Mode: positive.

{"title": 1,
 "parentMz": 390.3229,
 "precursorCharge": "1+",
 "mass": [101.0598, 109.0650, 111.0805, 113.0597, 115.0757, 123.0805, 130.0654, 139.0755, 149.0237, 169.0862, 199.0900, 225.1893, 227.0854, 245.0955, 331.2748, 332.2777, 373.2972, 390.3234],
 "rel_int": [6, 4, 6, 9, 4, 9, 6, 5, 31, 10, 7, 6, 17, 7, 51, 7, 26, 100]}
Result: Mass differences fit NH3 to 373.2972. Small ions: 130.0654 C9H8N+, 123.0805 C8H11O+, 115.0757 C6H11O2+, 113.0597 C6H9O2+, 111.0805 C7H11O+, 109.0650 C7H9O+, 101.0598 C5H9O2+. Retention 4.7 min.

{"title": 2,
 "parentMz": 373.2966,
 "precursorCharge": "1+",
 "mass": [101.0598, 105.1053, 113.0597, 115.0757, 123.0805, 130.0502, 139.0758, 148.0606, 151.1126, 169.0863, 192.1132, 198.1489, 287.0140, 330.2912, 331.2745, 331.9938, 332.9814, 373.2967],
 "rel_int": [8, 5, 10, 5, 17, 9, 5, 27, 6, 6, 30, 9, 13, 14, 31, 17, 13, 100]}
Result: Mass differences fit HNCO to 330.2912. Small ions: 169.0863 C9H13O3+, 148.0606 C5H10NO4+, 139.0758 C8H11O2+, 130.0502 C5H8NO3+, 123.0805 C8H11O+, 115.0757 C6H11O2+, 113.0597 C6H9O2+, 101.0598 C5H9O2+. Retention 4.7 min.

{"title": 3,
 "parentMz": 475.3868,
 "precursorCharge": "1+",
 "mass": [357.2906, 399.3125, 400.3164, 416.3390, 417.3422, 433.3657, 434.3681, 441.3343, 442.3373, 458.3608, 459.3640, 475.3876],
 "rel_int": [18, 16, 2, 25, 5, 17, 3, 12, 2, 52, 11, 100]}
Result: Mass differences fit NH3 to 458.3608. Ranked ion formulas (unconfirmed): C27H52N2NaO3+ (58% of fragment height). Retention 4.9 min.

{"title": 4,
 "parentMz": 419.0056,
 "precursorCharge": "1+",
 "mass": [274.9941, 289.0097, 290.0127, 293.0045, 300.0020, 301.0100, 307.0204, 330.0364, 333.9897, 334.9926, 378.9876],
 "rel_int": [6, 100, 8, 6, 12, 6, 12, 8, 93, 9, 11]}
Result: Reads as iron adduct ion (FeC17H15O9+). Retention 5.0 min.

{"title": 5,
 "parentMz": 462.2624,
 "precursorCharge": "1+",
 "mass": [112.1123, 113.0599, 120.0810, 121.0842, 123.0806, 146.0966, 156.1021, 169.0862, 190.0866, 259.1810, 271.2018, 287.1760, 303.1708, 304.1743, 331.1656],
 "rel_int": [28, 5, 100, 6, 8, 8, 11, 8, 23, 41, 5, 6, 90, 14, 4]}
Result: Likely formula C24H35N3O6 ([M+H]+, ion C24H36N3O6+). Class: Carboxylic acids and derivatives. Retention 5.0 min.
Fragment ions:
- 112.1123 C7H14N+
- 113.0599 C6H9O2+
- 120.0810 C8H10N+
- 123.0806 C8H11O+
- 146.0966 C10H12N+
- 156.1021 C8H14NO2+
- 169.0862 C9H13O3+
- 190.0866 C11H12NO2+
- 259.1810 C16H23N2O+
- 271.2018 C14H27N2O3+
- 287.1760 C17H23N2O2+
- 303.1708 C17H23N2O3+
- 331.1656 C18H23N2O4+

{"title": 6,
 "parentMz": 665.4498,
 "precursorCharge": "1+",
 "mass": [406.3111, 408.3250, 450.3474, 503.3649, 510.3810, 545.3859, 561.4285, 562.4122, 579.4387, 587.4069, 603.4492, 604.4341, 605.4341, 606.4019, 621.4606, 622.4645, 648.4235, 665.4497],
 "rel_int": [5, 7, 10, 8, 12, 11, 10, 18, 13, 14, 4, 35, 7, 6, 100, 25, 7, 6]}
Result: Mass differences fit CO2 to 621.4606. Ranked ion formulas (unconfirmed): C35H61N4O8+ (83% of fragment height). Retention 5.1 min.

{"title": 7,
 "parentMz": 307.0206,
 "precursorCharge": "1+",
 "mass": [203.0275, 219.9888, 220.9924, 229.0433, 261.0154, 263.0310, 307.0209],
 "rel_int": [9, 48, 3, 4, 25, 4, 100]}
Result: Tentatively O=C(O)C1CSC(c2csc(-c3ccccc3O)n2)=N1 (C13H10N2O3S2, [M+H]+). Class: Carboxylic acids and derivatives. Retention 5.1 min.
Fragment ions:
- 203.0275 C10H7N2OS+
- 219.9888 C10H6NOS2+ (C3H5NO2 lost)
- 229.0433 C12H9N2OS+ (CH2O2S lost)
- 261.0154 C12H9N2OS2+ (CH2O2 lost)
- 263.0310 C12H11N2OS2+ (CO2 lost)
- 307.0209 C13H11N2O3S2+ precursor
Chance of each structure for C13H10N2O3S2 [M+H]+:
- O=C(O)C1CSC(c2csc(-c3ccccc3O)n2)=N1: 54%
- C=COc1ccc2nc(C3=NC(C(=O)O)CS3)sc2c1: 6%
- O=C(O)C1CSC(C=Cc2nc3ccc(O)cc3s2)=N1: 3%
- none of these: 37%

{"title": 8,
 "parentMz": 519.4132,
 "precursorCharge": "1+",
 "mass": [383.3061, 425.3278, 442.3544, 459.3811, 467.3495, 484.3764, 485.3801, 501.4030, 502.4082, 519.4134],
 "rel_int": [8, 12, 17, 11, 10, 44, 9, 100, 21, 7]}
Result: Mass differences fit H2O to 501.4030, H2O + NH3 to 484.3764. Retention 5.2 min.

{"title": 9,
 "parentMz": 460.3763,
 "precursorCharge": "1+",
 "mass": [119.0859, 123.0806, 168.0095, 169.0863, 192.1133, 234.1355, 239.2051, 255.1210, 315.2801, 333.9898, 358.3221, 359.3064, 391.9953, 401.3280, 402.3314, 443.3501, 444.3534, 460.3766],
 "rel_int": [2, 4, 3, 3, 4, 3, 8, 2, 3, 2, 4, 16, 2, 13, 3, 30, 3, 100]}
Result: Mass differences fit NH3 to 443.3501. Ranked ion formulas (unconfirmed): C24H50N3O5+ (64% of fragment height). If C24H50N3O5+: main product ions: 443.3501 C24H47N2O5+, 401.3280 C23H45O5+, 359.3064 C23H39N2O+, 358.3221 C23H40N3+, 315.2801 C21H35N2+, 192.1133 C10H14N3O+, 169.0863 C9H13O3+, 123.0806 C8H11O+, 119.0859 C9H11+. Retention 5.3 min.

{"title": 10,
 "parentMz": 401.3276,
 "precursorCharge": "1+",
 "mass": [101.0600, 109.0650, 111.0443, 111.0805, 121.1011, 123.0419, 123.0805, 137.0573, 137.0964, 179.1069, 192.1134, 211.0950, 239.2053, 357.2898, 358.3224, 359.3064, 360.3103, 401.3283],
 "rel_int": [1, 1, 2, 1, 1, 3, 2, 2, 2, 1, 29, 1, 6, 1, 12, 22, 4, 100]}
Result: Mass differences fit HNCO to 358.3224. Small ions: 137.0964 C9H13O+, 123.0805 C8H11O+, 111.0443 C6H7O2+. Ranked ion formulas (unconfirmed): C24H41N4O+ (58% of fragment height). Retention 5.3 min.

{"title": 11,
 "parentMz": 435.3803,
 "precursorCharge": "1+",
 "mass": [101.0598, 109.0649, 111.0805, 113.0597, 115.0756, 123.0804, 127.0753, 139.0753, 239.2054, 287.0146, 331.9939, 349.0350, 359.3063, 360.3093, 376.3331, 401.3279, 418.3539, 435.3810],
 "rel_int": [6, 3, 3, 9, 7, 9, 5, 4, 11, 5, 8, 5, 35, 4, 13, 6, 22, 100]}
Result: Mass differences fit NH3 to 418.3539. Small ions: 127.0753 C7H11O2+, 123.0804 C8H11O+, 115.0756 C6H11O2+, 113.0597 C6H9O2+, 111.0805 C7H11O+, 109.0649 C7H9O+, 101.0598 C5H9O2+. Retention 5.3 min.

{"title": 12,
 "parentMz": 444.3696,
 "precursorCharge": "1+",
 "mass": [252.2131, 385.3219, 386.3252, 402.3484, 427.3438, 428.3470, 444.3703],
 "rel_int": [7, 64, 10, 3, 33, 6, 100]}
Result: Mass differences fit NH3 to 427.3438. Retention 5.4 min.

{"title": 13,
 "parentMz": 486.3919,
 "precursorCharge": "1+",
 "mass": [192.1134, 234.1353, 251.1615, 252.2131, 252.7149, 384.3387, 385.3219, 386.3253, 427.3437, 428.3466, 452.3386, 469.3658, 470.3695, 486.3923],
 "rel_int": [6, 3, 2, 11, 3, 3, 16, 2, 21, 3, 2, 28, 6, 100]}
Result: Mass differences fit NH3 to 469.3658. Ranked ion formulas (unconfirmed): C26H52N3O5+ (65% of fragment height). If right, neutral C26H51N3O5, [M+H]+. If C26H52N3O5+: fragment formulas: 469.3658 C26H49N2O5+, 427.3437 C25H47O5+, 385.3219 C25H41N2O+, 384.3387 C25H42N3+, 192.1134 C10H14N3O+. Retention 5.4 min.

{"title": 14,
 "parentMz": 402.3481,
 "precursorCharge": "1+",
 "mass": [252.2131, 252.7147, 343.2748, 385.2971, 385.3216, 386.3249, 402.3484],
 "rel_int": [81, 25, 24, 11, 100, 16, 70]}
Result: Best ion formula, uncertain: C25H44N3O+. Retention 5.4 min.

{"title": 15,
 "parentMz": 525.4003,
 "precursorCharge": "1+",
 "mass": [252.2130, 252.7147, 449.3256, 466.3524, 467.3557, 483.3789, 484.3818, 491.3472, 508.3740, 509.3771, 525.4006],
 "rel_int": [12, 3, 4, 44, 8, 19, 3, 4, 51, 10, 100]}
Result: Mass differences fit NH3 to 508.3740. Ranked ion formulas (unconfirmed): C28H53N4O5+ (60% of fragment height). If C28H53N4O5+: assigned ions: 508.3740 C28H50N3O5+, 483.3789 C27H51N2O5+, 466.3524 C27H48NO5+. Retention 5.4 min.

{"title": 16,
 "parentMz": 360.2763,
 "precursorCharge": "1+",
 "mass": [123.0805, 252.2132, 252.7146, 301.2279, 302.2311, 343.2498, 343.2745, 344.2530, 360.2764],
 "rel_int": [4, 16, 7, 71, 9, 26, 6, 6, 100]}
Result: Mass differences fit NH3 to 343.2498. Small ions: 123.0805 C8H11O+. Retention 5.5 min.

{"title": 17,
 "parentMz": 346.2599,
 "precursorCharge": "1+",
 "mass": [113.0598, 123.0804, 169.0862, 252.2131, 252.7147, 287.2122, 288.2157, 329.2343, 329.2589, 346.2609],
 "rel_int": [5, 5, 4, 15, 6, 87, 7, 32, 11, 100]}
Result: Mass differences fit NH3 to 329.2343. Small ions: 123.0804 C8H11O+, 113.0598 C6H9O2+. Retention 5.5 min.

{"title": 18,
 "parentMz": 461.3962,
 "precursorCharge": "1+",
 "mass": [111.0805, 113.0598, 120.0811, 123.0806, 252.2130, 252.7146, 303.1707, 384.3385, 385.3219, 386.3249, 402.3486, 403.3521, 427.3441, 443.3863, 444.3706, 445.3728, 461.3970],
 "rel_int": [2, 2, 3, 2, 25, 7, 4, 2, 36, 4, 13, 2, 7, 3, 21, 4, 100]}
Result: Mass differences fit NH3 to 444.3706. Small ions: 123.0806 C8H11O+, 120.0811 C8H10N+. Retention 5.5 min.

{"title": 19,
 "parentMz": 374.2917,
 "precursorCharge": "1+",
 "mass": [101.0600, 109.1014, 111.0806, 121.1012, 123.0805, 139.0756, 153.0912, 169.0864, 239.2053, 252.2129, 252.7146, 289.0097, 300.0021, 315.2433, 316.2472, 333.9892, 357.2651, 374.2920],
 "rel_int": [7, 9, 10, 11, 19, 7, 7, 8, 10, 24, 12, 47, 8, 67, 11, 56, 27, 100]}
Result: Mass differences fit NH3 to 357.2651. Small ions: 169.0864 C9H13O3+, 123.0805 C8H11O+, 121.1012 C9H13+, 111.0806 C7H11O+, 109.1014 C8H13+, 101.0600 C5H9O2+. Retention 5.6 min.

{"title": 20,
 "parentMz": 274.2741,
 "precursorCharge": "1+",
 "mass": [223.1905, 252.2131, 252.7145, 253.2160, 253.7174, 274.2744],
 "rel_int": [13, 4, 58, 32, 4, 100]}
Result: Best ion formula, uncertain: C16H36NO2+. Some main peaks are unassigned, so the spectrum may be mixed. Retention 5.6 min.

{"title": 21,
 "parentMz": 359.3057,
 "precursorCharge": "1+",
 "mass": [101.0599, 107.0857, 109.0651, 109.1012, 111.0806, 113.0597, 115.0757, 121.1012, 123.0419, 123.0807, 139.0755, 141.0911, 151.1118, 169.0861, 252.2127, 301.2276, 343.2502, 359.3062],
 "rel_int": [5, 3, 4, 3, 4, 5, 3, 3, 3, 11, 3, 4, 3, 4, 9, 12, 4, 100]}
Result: Small ions: 151.1118 C10H15O+, 141.0911 C8H13O2+, 123.0807 C8H11O+, 121.1012 C9H13+, 115.0757 C6H11O2+, 113.0597 C6H9O2+, 111.0806 C7H11O+, 109.1012 C8H13+, 109.0651 C7H9O+, 107.0857 C8H11+, 101.0599 C5H9O2+. Retention 5.6 min.

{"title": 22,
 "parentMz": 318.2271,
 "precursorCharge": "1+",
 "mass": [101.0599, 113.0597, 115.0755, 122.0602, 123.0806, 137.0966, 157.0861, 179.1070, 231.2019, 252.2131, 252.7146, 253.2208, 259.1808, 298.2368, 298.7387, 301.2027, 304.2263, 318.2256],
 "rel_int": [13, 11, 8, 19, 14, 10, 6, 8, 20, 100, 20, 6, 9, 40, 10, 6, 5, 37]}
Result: Small ions: 157.0861 C8H13O3+, 115.0755 C6H11O2+, 113.0597 C6H9O2+, 101.0599 C5H9O2+. Retention 5.8 min.

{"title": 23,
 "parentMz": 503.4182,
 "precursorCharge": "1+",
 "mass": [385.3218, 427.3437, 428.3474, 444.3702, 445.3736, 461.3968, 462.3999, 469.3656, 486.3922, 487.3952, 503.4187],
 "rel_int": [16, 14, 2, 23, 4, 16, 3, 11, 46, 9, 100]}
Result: Mass differences fit NH3 to 486.3922. Ranked ion formulas (unconfirmed): C26H55N4O5+ (74% of fragment height). If C26H55N4O5+: main product ions: 486.3922 C26H52N3O5+, 461.3968 C25H53N2O5+, 444.3702 C25H50NO5+, 385.3218 C25H41N2O+. Retention 5.8 min.

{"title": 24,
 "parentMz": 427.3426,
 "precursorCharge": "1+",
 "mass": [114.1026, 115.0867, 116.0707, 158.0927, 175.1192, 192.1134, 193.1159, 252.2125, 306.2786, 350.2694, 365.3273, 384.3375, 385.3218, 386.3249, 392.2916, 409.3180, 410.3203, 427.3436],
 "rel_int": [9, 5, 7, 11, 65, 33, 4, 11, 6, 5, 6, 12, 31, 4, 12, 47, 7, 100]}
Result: Mass differences fit HNCO to 384.3375. Small ions: 158.0927 C6H12N3O2+, 116.0707 C5H10NO2+, 115.0867 C5H11N2O+, 114.1026 C5H12N3+. Retention 5.8 min.

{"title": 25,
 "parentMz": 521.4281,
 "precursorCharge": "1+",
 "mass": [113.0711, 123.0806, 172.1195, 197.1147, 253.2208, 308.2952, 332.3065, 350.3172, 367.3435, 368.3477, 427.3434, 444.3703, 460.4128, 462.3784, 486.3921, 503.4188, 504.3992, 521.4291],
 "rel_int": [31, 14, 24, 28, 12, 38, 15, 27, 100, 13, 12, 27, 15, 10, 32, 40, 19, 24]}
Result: Mass differences fit H2O to 503.4188, H2O + NH3 to 486.3921. Ranked ion formulas (unconfirmed): C27H53N8O2+ (88% of fragment height). If right, neutral C27H52N8O2, [M+H]+. If C27H53N8O2+: assigned ions: 503.4188 C27H51N8O+, 486.3921 C27H48N7O+, 460.4128 C26H50N7+, 444.3703 C26H46N5O+, 367.3435 C21H43N4O+, 350.3172 C21H40N3O+, 332.3065 C21H38N3+, 308.2952 C20H38NO+, 197.1147 C7H13N6O+, 172.1195 C6H14N5O+, 123.0806 C8H11O+, 113.0711 C5H9N2O+. Retention 5.8 min.

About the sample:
Organism or sample type: Pseudomonas sp. GV101
Mass spectrometer: Q Exactive
Preparation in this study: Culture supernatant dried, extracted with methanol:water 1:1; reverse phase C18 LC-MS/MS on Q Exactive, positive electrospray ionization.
Material: culture supernatant
Extract: methanol-water (1:1)
Medium: R2A
Strain: Pseudomonas sp. GV101
Method: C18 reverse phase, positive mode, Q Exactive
Dataset: Populus trees 153 microbial isolates
Tags: Populus tree, Plant-microbiome
MassIVE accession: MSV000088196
